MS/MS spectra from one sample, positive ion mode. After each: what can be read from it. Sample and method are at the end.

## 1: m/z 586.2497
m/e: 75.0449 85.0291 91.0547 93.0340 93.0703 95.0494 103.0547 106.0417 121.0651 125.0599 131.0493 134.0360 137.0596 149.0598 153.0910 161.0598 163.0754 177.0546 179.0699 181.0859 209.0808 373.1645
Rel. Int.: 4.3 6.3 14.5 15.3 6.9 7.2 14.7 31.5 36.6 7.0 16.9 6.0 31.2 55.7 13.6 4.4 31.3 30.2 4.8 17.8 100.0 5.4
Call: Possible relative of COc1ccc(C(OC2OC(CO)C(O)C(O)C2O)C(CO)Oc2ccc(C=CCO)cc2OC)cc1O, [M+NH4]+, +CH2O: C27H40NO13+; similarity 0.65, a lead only. Ranked ion formulas (unconfirmed): C27H40NO13+ (score 0.90, explains 95%). If right, neutral C27H36O13, [M+NH4]+. Under C27H40NO13+: fragment formulas: 373.1645 C21H25O6+, 209.0808 C11H13O4+, 181.0859 C10H13O3+, 179.0699 C10H11O3+, 177.0546 C10H9O3+, 163.0754 C10H11O2+, 161.0598 C10H9O2+, 153.0910 C9H13O2+, 149.0598 C9H9O2+, 137.0596 C8H9O2+, 131.0493 C9H7O+, 125.0599 C7H9O2+, 121.0651 C8H9O+, 103.0547 C8H7+, 95.0494 C6H7O+, 93.0703 C7H9+, 93.0340 C6H5O+, 91.0547 C7H7+, 85.0291 C4H5O2+, 75.0449 C3H7O2+. Energy setting: 27.5.

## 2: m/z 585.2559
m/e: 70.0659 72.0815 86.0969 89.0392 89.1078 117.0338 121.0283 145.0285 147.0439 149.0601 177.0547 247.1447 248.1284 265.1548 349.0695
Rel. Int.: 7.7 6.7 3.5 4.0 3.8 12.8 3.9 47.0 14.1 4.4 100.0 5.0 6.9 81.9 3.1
label: [C4H8N+] [C4H10N+] - [C7H5+] - [C8H5O+] - [C9H5O2+] [C9H7O2+] [C9H9O2+] [C10H9O3+] [C14H19N2O2+] [C14H18NO3+] [C14H21N2O3+] -
Call: Tentative composition C29H37N4O9+. Confidence 0.63. Energy setting: 27.5.

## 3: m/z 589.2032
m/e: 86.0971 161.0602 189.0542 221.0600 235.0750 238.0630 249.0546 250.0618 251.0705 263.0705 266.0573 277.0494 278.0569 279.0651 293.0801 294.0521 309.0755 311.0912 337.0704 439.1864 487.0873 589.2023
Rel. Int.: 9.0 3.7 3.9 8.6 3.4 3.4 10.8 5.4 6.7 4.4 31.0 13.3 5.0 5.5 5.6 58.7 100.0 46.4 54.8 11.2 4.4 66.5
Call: Ranked ion formulas (unconfirmed): C28H33N2O12+ (score 0.78, explains 91%). Under C28H33N2O12+: peaks explained: 487.0873 C23H19O12+, 439.1864 C24H27N2O6+, 337.0704 C19H13O6+, 311.0912 C18H15O5+, 309.0755 C18H13O5+, 279.0651 C17H11O4+, 277.0494 C17H9O4+, 263.0705 C17H11O3+, 251.0705 C16H11O3+, 249.0546 C16H9O3+, 221.0600 C15H9O2+, 86.0971 C5H12N+. Energy setting: 27.5.

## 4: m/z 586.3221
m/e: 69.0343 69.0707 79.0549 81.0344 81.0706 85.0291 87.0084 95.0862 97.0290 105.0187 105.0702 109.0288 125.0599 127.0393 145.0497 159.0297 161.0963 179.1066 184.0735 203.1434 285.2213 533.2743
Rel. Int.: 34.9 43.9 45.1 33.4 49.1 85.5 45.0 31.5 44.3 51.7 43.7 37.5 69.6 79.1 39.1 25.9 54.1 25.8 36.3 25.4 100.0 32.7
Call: Fragments with one fitting formula: 145.0497 C6H9O4+, 127.0393 C6H7O3+, 125.0599 C7H9O2+, 109.0288 C6H5O2+, 105.0702 C8H9+, 105.0187 C3H5O4+, 97.0290 C5H5O2+, 95.0862 C7H11+, 85.0291 C4H5O2+. Energy setting: 27.5.

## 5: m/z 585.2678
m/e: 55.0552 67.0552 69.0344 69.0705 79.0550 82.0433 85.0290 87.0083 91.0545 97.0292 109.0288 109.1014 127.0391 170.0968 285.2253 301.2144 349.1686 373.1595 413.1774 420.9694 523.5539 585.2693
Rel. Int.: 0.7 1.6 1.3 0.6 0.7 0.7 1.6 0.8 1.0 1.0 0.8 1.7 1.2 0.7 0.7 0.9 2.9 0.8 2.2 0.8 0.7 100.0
label: [C4H7+] [C5H7+] [C4H5O+] [C5H9+] [C6H7+] - [C4H5O2+] [C3H3O3+] [C7H7+] [C5H5O2+] [C6H5O2+] [C8H13+] [C6H7O3+] - - [C18H30NaO2+] - - - - - [C30H42NaO10+ precursor]
Call: Tentative composition C30H42NaO10+. Confidence 0.80. Energy setting: 27.5.

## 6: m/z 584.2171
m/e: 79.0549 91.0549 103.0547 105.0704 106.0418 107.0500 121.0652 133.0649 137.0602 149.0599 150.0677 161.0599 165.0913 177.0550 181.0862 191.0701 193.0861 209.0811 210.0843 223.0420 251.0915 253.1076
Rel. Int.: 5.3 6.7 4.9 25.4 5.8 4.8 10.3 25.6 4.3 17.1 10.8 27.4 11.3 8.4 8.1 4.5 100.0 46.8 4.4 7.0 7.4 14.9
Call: Ranked ion formulas (unconfirmed): C23H38NO16+ (score 0.45, explains 94%). Fragments with one fitting formula: 165.0913 C10H13O2+, 121.0652 C8H9O+, 105.0704 C8H9+, 79.0549 C6H7+. Energy setting: 27.5.

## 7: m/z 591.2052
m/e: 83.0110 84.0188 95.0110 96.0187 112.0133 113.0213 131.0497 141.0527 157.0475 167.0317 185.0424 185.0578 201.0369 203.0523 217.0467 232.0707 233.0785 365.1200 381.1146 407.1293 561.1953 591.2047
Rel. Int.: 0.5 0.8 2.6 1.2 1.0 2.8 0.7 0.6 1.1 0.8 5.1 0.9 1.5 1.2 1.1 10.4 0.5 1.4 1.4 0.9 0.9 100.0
label: [C2H4NaO2+] - [C3H4NaO2+] - - [C3H6NaO3+] [C9H7O+] [C5H10NaO3+] [C5H10NaO4+] [C6H8NaO4+] [C6H10NaO5+] [C10H10NaO2+] [C6H10NaO6+] [C6H12NaO6+] [C10H10NaO4+] [C11H13NaO4+•] [C11H14NaO4+] - - - [C26H34NaO12+] [C27H36NaO13+ precursor]
Call: C27H36NaO13+; most likely C27H36O13 as [M+Na]+. No structure assigned. Confidence 0.96. Energy setting: 27.5.
Possible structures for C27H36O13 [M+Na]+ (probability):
- Citrusin B, COc1cc(C(O)C(CO)Oc2c(OC)cc(C=CCO)cc2OC)ccc1OC1OC(CO)C(O)C(O)C1O: 0.06
- COc1cc(C(O)C(COC2OC(CO)C(O)C(O)C2O)Oc2c(OC)cc(C=CCO)cc2OC)ccc1O: 0.05
- Guaiacylglycerol beta-sinapyl ether 7-O-glucoside, COc1cc(C(OC2OC(CO)C(O)C(O)C2O)C(CO)Oc2c(OC)cc(C=CCO)cc2OC)ccc1O: 0.05
- other: 0.84

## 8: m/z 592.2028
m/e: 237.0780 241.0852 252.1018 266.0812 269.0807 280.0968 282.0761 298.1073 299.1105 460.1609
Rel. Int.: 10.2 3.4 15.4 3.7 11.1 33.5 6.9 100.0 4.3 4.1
label: [C15H11NO2+•] - [C16H14NO2+] - [C16H13O4+] [C17H14NO3+] [C16H12NO4+] [C17H16NO4+] - [C23H26NO9+]
Call: C28H34NO13+; most likely C28H33NO13 as [M+H]+. No structure assigned. Confidence 0.75. Energy setting: 27.5.

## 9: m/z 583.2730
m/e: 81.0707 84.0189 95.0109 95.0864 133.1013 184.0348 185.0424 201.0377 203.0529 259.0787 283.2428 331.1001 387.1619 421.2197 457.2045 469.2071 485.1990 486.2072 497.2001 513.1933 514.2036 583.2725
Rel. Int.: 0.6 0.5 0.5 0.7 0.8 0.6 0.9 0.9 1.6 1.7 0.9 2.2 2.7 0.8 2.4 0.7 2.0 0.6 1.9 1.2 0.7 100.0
label: [C6H9+] - [C3H4NaO2+] [C7H11+] [C10H13+] - [C6H10NaO5+] [C6H10NaO6+] [C6H12NaO6+] [C9H16NaO7+] [C21H31+] [C12H20NaO9+] [C16H28NaO9+] [C21H34NaO7+] [C20H34NaO10+] [C23H33O10+] [C21H34NaO11+] [C21H35NaO11+•] [C22H34NaO11+] - [C22H35NaO12+•] [C27H44NaO12+ precursor]
Call: Tentative composition C27H44NaO12+. Confidence 0.77. Energy setting: 27.5.
Possible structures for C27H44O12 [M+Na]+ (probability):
- CC1=CCC(O)C2(C)C(OC(=O)CC(C)(O)CC(=O)O)CC(C(C)C)C(OC3OC(CO)C(O)C(O)C3O)C12: 0.11
- CC1=CCC(OC(=O)CC(C)(O)CC(=O)O)C2(C)C(O)CC(C(C)C)C(OC3OC(CO)C(O)C(O)C3O)C12: 0.04
- other: 0.85

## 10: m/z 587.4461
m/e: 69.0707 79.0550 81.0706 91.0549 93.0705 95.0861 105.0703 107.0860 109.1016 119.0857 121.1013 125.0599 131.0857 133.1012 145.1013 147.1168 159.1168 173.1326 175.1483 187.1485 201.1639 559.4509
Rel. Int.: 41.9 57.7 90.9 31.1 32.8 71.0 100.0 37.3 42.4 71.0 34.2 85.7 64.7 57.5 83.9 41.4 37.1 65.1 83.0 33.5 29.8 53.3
label: [C5H9+] [C6H7+] [C6H9+] [C7H7+] [C7H9+] [C7H11+] [C8H9+] [C8H11+] [C8H13+] [C9H11+] [C9H13+] [C7H9O2+] [C10H11+] [C10H13+] [C11H13+] [C11H15+] [C12H15+] [C13H17+] [C13H19+] [C14H19+] [C15H21+] [C39H59O2+]
Call: Tentative composition C40H59O3+. Confidence 0.59. Energy setting: 27.5.

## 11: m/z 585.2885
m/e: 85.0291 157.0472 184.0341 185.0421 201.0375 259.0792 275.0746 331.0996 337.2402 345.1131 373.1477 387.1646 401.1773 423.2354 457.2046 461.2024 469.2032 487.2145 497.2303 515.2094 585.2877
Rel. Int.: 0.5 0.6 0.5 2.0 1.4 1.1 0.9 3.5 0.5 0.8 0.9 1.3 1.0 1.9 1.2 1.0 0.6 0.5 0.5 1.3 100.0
label: [C4H5O2+] [C5H10NaO4+] - [C6H10NaO5+] [C6H10NaO6+] [C9H16NaO7+] [C9H16NaO8+] [C12H20NaO9+] - - [C15H26NaO9+] [C18H27O9+] - [C21H36NaO7+] [C20H34NaO10+] [C21H33O11+] - [C21H36NaO11+] - [C22H36NaO12+] [C27H46NaO12+ precursor]
Call: Tentative composition C27H46NaO12+. Confidence 0.79. Energy setting: 27.5.

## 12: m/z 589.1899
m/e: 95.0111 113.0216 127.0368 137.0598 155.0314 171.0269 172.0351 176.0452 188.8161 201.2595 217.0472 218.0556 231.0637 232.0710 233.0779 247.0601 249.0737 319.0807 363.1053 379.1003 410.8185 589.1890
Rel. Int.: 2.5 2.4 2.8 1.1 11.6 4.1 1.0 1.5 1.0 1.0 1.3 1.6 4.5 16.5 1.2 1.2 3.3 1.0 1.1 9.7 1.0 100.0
label: [C3H4NaO2+] [C3H6NaO3+] [C4H8NaO3+] [C8H9O2+] [C5H8NaO4+] [C5H8NaO5+] - - - - [C10H10NaO4+] - [C11H12NaO4+] [C11H13NaO4+•] [C11H14NaO4+] [C13H11O5+] [C11H14NaO5+] [C16H15O7+] [C16H20NaO8+] [C16H20NaO9+] - [C27H34NaO13+ precursor]
Call: Tentative composition C27H34NaO13+. Confidence 0.83. Energy setting: 27.5.

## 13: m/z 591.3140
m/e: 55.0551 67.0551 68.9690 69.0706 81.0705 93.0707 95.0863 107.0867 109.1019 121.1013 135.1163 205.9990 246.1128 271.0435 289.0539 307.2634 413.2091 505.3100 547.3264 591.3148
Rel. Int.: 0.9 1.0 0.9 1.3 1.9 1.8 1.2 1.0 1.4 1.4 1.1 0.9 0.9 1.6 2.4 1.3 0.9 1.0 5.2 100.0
label: [C4H7+] [C5H7+] - [C5H9+] [C6H9+] [C7H9+] [C7H11+] - [C8H13+] [C9H13+] [C10H15+] - - [C9H12NaO8+] [C9H14NaO9+] [C20H35O2+] - - [C29H48NaO8+] [C30H48NaO10+ precursor]
Call: Tentative composition C30H48NaO10+. Confidence 0.83. Energy setting: 27.5.

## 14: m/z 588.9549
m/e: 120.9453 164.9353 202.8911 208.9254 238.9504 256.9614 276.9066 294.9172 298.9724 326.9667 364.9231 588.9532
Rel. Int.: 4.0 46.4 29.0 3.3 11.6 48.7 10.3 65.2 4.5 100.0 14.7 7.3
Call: Likely inorganic or metal-containing ion. Confidence 0.65. Energy setting: 27.5.

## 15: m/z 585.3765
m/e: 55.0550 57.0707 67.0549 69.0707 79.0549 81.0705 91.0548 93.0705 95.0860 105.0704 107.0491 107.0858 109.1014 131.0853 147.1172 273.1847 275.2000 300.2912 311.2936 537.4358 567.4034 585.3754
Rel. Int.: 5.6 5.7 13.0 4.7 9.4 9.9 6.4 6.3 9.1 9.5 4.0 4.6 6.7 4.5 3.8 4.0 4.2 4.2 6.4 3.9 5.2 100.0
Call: Fragments with one fitting formula: 147.1172 C11H15+, 131.0853 C10H11+, 109.1014 C8H13+, 107.0858 C8H11+, 107.0491 C7H7O+, 105.0704 C8H9+, 95.0860 C7H11+, 93.0705 C7H9+, 91.0548 C7H7+, 81.0705 C6H9+, 79.0549 C6H7+. Possible markers: 91.0548 (benzyl or tropylium). Energy setting: 27.5.

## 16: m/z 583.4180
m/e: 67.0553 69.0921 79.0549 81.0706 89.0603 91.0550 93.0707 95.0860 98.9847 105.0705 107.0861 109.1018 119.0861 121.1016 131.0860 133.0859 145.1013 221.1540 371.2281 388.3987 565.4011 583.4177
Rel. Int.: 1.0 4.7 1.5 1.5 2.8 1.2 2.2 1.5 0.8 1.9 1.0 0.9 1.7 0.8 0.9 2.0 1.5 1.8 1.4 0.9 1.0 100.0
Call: Fragments with one fitting formula: 145.1013 C11H13+, 133.0859 C6H13O3+, 131.0860 C10H11+, 121.1016 C9H13+, 119.0861 C9H11+, 109.1018 C8H13+, 107.0861 C8H11+, 105.0705 C8H9+, 95.0860 C7H11+, 89.0603 C4H9O2+. Possible markers: 133.0859 (polyethylene glycol unit), 89.0603 (polyethylene glycol unit). Energy setting: 27.5.

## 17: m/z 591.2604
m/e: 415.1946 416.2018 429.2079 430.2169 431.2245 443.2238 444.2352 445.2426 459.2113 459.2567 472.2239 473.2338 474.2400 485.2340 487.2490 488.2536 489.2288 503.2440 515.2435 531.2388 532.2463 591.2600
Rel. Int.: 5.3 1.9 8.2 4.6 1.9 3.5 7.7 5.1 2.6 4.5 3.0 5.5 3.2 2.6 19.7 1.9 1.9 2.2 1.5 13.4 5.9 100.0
label: [C30H25NO+•] [C30H26NO+] [C29H25N4+] [C31H28NO+] [C29H27N4+] [C30H27N4+] - - - [C33H33NO+•] [C28H30N3O4+] - - - - - [C31H29N4O2+] [C32H31N4O2+] [C33H31N4O2+] [C33H31N4O3+] [C33H32N4O3+•] [C35H35N4O5+ precursor]
Call: Tentative composition C35H35N4O5+. Confidence 0.56. Energy setting: 27.5.
Possible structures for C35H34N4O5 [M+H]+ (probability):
- C=CC1=C(C)C2=NC1=CC1=NC(=Cc3[nH]c(c(=C(O)CC(=O)OC)c3C)=CC3=NC(=C2)C(C)=C3CCC(=O)O)C(C=C)=C1C: 0.07
- C=Cc1c(C)c2cc3nc(c4c5nc(cc6[nH]c(cc1[nH]2)c(C)c6CC)C(C)=C5C(=O)OC(=O)C4)C1(CC1CC(=O)O)C3C: 0.05
- other: 0.88

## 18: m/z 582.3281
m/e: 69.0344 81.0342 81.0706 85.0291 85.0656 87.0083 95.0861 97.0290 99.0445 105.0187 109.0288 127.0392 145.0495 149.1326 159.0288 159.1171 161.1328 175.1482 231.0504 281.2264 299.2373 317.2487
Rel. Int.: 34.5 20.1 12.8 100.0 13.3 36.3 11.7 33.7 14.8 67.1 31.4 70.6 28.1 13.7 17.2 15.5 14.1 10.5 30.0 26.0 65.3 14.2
label: [C4H5O+] [C5H5O+] [C6H9+] [C4H5O2+] [C5H9O+] [C3H3O3+] [C7H11+] [C5H5O2+] [C5H7O2+] [C3H5O4+] [C6H5O2+] [C6H7O3+] [C6H9O4+] [C11H17+] [C6H7O5+] [C12H15+] [C12H17+] [C13H19+] [C9H11O7+] [C21H29+] [C21H31O+] [C21H33O2+]
Call: Tentative composition C30H48NO10+. Confidence 0.80. Energy setting: 27.5.

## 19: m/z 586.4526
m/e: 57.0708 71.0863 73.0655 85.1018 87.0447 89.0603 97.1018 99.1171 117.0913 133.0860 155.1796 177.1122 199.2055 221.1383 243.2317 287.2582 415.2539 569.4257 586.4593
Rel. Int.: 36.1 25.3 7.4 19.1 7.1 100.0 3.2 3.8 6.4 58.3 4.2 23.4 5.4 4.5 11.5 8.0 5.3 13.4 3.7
label: [C4H9+] [C5H11+] [C4H9O+] [C6H13+] [C4H7O2+] [C4H9O2+] - - [C6H13O2+] [C6H13O3+] [C11H23+] [C8H17O4+] [C13H27O+] [C10H21O5+] [C15H31O2+] [C17H35O3+] [C18H39O10+] [C29H61O10+] [C29H64NO10+ precursor]
Call: [M+NH4]+ of C29H60O10; a weak lead is CCCCCCCCCCCOCCOCCOCCOCCOCCOCCOCCOCCOCCO or something close to it. Class: Organooxygen compounds. Confidence 0.62. Energy setting: 27.5.
Possible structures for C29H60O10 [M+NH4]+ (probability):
- CCCCCCCCCCCOCCOCCOCCOCCOCCOCCOCCOCCOCCO: 0.62
- other: 0.38

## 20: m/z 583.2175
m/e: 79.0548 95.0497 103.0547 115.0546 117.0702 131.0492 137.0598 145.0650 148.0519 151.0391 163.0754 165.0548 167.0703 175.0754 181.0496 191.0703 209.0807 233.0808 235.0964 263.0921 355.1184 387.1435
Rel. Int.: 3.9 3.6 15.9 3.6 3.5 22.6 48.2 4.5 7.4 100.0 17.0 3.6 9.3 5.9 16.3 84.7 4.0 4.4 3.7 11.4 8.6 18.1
label: - - [C8H7+] - - [C9H7O+] [C8H9O2+] [C10H9O+] - [C8H7O3+] [C10H11O2+] - [C9H11O3+] [C11H11O2+] [C9H9O4+] [C11H11O3+] [C11H13O4+] [C13H13O4+] - [C14H15O5+] [C20H19O6+] [C21H23O7+]
Call: C31H35O11+; most likely C31H34O11 as [M+H]+. No structure assigned. Class: Furanoid lignans. Confidence 0.83. Energy setting: 27.5.

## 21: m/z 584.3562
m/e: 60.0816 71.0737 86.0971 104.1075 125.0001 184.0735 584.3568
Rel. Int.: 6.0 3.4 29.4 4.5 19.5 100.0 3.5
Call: Ranked ion formulas (unconfirmed): C27H55NO10P+ (score 0.63, explains 58%); C32H51NNaO7+ (score 0.37, explains 58%). If right, neutral C27H54NO10P, [M+H]+. Under C27H55NO10P+: assigned ions: 184.0735 C5H15NO4P+, 125.0001 C2H6O4P+, 104.1075 C5H14NO+, 86.0971 C5H12N+, 60.0816 C3H10N+. Energy setting: 27.5.

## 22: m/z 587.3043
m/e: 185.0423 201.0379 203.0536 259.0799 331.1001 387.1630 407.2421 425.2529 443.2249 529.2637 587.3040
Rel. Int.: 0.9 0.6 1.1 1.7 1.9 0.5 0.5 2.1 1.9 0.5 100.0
label: [C6H10NaO5+] [C6H10NaO6+] [C6H12NaO6+] [C9H16NaO7+] [C12H20NaO9+] [C16H28NaO9+] [C21H36NaO6+] - [C20H36NaO9+] - [C27H48NaO12+ precursor]
Call: Tentative composition C27H48NaO12+. Confidence 0.51. Energy setting: 27.5.
Possible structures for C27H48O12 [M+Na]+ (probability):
- Dendronobiloside a, CC(C)C1CCC2(C)C(COC3OC(CO)C(O)C(O)C3O)CCC2C1COC1OC(CO)C(O)C(O)C1O: 0.20
- other: 0.80

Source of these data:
Source given for the study: Sagittaria trifolia
MS platform: Q Exactive
Dataset: Reference metabolome of Sagittaria trifolia, several tissues, redundant spectra removed
